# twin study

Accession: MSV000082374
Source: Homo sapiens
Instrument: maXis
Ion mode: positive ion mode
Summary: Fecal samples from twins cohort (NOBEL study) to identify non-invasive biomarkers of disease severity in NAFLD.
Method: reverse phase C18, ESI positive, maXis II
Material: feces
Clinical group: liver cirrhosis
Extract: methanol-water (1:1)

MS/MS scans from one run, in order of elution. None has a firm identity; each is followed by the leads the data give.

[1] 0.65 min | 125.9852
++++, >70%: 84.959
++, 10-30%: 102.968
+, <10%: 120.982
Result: Likely calcium adduct ion: CaC3H4NO2+. Confidence 0.65.

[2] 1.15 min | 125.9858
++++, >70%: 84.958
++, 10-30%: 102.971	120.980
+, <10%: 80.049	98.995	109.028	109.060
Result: Likely calcium adduct ion: CaC3H4NO2+. Confidence 0.65.

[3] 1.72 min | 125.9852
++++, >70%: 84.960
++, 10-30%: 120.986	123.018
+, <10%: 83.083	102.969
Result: Likely inorganic or metal-containing ion. Confidence 0.65.

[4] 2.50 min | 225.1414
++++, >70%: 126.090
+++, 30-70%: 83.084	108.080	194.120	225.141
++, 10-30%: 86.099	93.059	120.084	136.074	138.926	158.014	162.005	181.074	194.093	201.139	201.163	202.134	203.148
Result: Low-mass fragments fit 108.080 C7H10N+. No confident formula. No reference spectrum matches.

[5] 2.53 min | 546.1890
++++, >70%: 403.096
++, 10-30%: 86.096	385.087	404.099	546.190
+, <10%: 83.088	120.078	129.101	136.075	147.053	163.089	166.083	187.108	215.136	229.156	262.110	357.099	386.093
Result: Low-mass fragments fit 136.075 C8H10NO+, 129.101 C6H13N2O+, 86.096 C5H12N+. Possible markers: 86.096 (leucine or isoleucine immonium). No confident formula. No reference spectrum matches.

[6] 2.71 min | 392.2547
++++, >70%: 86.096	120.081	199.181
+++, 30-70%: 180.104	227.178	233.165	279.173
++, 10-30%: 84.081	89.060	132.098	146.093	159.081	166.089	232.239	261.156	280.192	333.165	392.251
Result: Tentative composition C21H34N3O4+.

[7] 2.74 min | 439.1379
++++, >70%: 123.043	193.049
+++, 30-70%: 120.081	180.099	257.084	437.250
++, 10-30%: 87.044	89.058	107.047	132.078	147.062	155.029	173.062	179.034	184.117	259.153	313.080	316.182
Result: Low-mass fragments fit 120.081 C8H10N+, 87.044 C4H7O2+. Possible markers: 120.081 (phenylalanine immonium). No confident formula. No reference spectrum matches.

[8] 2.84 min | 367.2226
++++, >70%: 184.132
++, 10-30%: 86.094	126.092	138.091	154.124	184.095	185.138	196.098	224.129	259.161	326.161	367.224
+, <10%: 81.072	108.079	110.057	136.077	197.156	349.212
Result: Tentative composition C19H31N2O5+. Confidence 0.57.
Fragment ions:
126.092 C7H12NO+
138.091 C8H12NO+
184.095 C9H14NO3+
184.132 C10H18NO2+
196.098 C13H12N2+•
367.224 precursor

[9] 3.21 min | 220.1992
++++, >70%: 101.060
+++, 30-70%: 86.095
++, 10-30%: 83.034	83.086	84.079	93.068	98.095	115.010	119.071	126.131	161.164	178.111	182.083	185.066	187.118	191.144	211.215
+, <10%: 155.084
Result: Low-mass fragments fit 161.164 C8H21N2O+. No confident formula. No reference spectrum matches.

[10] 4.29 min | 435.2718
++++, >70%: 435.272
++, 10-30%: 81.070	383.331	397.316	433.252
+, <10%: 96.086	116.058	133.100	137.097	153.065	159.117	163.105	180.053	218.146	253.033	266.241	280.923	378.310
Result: Tentative composition C23H40NaO6+. A better scan would help confirm this.

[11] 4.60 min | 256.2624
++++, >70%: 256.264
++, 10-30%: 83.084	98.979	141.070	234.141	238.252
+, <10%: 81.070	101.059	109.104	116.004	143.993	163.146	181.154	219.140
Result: Mass differences fit H2O to 238.252. No confident formula. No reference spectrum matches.

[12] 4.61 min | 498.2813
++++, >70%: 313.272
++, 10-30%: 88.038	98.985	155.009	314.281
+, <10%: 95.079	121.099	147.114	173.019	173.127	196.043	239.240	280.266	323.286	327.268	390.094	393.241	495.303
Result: Likely the lipid LPS 16:0 (C22H44NO9P, [M+H]+). Confidence 0.71.
Fragment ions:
88.038 C3H6NO2+
98.985 H4O4P+
155.009 C3H8O5P+
173.019 C3H10O6P+
313.272 C19H37O3+

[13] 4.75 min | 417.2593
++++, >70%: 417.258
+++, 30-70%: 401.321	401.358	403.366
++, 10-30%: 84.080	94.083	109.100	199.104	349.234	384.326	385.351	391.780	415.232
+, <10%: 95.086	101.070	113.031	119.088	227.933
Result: Low-mass fragments fit 101.070 C4H9N2O+, 95.086 C7H11+, 84.080 C5H10N+. Possible markers: 84.080 (lysine or pipecolate immonium). No confident formula. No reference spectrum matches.

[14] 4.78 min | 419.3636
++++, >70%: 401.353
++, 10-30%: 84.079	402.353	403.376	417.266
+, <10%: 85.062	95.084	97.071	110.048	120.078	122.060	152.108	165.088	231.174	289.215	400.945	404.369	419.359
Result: Tentative composition C26H47N2O2+.

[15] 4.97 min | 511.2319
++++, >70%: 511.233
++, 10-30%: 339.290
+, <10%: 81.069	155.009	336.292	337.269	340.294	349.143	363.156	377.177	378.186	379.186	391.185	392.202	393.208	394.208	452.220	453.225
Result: Low-mass fragments fit 81.069 C6H9+. No confident formula. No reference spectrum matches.

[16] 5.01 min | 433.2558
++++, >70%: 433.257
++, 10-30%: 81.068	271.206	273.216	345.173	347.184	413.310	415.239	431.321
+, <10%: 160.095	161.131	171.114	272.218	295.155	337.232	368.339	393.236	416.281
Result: No confident formula. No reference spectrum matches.

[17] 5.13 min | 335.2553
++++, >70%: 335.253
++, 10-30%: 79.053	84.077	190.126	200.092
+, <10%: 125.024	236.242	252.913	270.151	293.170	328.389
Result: Composition C19H36NaO3+; not identified further. This ion alone may not settle the call.

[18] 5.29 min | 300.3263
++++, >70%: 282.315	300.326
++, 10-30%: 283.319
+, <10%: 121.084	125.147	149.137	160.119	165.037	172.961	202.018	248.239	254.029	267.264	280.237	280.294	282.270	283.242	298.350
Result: Tentatively the lipid SPB 19:0;O (C19H41NO, [M+H]+). Confidence 0.56.
Fragment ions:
282.315 C19H40N+
300.326 precursor

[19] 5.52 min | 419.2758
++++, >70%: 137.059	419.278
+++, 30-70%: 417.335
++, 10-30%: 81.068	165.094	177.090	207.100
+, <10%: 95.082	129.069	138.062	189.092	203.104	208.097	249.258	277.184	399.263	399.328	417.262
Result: Low-mass fragments fit 137.059 C8H9O2+, 129.069 C10H9+. No confident formula. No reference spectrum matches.

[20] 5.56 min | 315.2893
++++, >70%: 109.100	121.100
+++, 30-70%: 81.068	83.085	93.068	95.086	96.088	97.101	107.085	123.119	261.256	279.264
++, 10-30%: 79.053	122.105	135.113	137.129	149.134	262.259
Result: Tentative composition C19H39O3+. This ion alone may not settle the call.

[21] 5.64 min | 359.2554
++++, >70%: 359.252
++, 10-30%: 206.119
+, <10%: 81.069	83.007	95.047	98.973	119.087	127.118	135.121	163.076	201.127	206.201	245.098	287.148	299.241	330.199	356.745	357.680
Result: Tentative composition C21H36NaO3+. This ion alone may not settle the call.

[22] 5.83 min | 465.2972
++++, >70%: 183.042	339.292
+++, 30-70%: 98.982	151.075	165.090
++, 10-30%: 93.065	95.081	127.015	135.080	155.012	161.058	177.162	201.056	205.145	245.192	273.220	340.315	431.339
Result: Likely formula C23H45O7P ([M+H]+, ion C23H46O7P+).

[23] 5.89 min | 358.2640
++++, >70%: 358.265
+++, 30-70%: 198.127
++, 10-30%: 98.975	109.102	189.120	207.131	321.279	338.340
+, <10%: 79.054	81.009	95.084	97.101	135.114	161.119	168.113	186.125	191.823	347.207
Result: Low-mass fragments fit 97.101 C7H13+, 79.054 C6H7+. No confident formula. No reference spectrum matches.

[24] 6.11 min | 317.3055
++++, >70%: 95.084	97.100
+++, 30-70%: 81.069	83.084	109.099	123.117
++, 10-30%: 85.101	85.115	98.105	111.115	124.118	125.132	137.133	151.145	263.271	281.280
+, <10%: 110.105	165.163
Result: Tentative composition C19H41O3+. This ion alone may not settle the call.

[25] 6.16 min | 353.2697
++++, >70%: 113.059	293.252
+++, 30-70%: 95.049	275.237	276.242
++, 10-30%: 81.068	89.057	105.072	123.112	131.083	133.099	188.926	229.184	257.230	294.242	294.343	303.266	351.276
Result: Low-mass fragments fit 113.059 C6H9O2+, 95.049 C6H7O+. No confident formula. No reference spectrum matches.
